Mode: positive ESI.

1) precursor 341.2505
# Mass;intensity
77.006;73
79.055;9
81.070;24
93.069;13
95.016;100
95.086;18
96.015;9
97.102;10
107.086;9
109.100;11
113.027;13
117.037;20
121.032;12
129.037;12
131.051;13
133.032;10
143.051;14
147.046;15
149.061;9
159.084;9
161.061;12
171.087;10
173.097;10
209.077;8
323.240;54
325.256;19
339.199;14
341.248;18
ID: Ion formula probably C20H37O2S+. This scan alone may not settle the call. RT = 5.0 min.
Peaks: 341.248: C20H37O2S+ (precursor); 323.240: C20H35OS+ loss of H2O; 159.084: C8H15OS+; 143.051: C7H11OS+; 133.032: C5H9O2S+; 129.037: C6H9OS+; 121.032: C4H9O2S+; 117.037: C5H9OS+; 109.100: C8H13+; 107.086: C8H11+; 97.102: C7H13+; 95.086: C7H11+; 95.016: C2H7O2S+; 93.069: C7H9+; 81.070: C6H9+; 79.055: C6H7+; 77.006: C2H5OS+

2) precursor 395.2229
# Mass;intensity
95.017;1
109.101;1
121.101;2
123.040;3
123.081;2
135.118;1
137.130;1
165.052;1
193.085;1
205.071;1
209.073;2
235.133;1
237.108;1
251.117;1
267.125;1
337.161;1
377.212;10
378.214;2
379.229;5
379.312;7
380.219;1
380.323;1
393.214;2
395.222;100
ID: Precursor loses H2O to 377.212. Small ions: 135.118 C10H15+, 121.101 C9H13+. Formula: undetermined. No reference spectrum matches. RT = 5.1 min

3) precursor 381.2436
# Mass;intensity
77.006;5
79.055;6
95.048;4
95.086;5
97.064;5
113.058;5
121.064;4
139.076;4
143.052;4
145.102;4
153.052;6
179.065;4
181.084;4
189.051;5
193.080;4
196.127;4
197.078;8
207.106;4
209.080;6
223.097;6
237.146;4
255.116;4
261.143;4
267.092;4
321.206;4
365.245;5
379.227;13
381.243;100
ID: Small ions: 145.102 C11H13+, 95.086 C7H11+, 79.055 C6H7+. Formula: undetermined. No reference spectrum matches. RT = 5.2 min

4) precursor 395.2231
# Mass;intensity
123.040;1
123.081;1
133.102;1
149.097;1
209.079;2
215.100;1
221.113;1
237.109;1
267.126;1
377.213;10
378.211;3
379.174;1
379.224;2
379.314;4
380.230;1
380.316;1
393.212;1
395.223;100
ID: Precursor loses H2O to 377.213. Small ions: 149.097 C10H13O+, 133.102 C10H13+, 123.081 C8H11O+. Formula: undetermined. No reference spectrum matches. RT = 5.3 min

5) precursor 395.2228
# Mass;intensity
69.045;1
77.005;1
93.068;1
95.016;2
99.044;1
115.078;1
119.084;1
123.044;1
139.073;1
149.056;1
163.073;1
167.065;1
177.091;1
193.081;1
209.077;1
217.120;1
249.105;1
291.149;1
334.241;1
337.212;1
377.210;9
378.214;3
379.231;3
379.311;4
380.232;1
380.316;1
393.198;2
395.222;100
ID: Precursor loses H2O to 377.210. Small ions: 69.045 C3H5N2+. Formula: undetermined. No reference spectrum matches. RT = 5.3 min

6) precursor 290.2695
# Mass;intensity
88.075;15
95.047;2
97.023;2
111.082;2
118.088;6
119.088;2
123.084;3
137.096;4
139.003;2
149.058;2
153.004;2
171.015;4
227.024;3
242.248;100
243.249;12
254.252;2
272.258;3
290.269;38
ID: C16H36NO3+; most likely C16H35NO3 as [M+H]+. No structure assigned. RT = 5.3 min.
Ranked candidates for C16H35NO3 [M+H]+: 0.46 N,N-bis(2-hydroxyethyl)dodecan-1-amine oxide, CCCCCCCCCCCC[N+]([O-])(CCO)CCO; 0.54 something else
Peaks: 290.269: C16H36NO3+ (precursor); 242.248: C15H32NO+ loss of CH4O2; 118.088: C5H12NO2+; 88.075: C4H10NO+

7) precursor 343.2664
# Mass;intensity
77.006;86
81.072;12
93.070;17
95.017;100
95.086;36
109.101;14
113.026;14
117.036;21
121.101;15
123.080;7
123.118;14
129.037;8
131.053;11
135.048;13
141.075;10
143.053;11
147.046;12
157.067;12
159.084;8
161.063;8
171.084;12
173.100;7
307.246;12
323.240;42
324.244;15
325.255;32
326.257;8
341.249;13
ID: Precursor loses H2O to 325.255, 2 H2O to 307.246. Formula candidates: C20H39O2S+ 0.67. Top candidate: [M+H]+ of C20H38O2S. If C20H39O2S+: fragments: 325.255 C20H37OS+, 307.246 C20H35S+, 173.100 C9H17OS+, 171.084 C9H15OS+, 161.063 C7H13O2S+, 159.084 C8H15OS+, 157.067 C8H13OS+, 147.046 C6H11O2S+, 143.053 C7H11OS+, 135.048 C5H11O2S+, 131.053 C6H11OS+, 129.037 C6H9OS+, 123.118 C9H15+, 123.080 C8H11O+, 121.101 C9H13+, 117.036 C5H9OS+, 109.101 C8H13+, 95.086 C7H11+, 95.017 C2H7O2S+, 93.070 C7H9+, 77.006 C2H5OS+. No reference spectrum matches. RT = 5.4 min

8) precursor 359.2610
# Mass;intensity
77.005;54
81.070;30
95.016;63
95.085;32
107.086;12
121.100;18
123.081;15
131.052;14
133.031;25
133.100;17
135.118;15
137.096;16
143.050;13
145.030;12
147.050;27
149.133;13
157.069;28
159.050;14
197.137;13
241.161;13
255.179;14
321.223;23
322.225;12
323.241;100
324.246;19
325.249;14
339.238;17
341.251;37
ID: Precursor loses H2O to 341.251, 2 H2O to 323.241. Small ions: 149.133 C11H17+, 135.118 C10H15+, 107.086 C8H11+, 95.085 C7H11+, 81.070 C6H9+. Formula candidates: C20H39O3S+ 0.49. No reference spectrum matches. RT = 5.7 min

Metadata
Instrument: maXis
Run type: blank
Method: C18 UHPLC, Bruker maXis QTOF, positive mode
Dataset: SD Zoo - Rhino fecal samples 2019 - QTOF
Keywords: rhino, transition, fecal metabolome
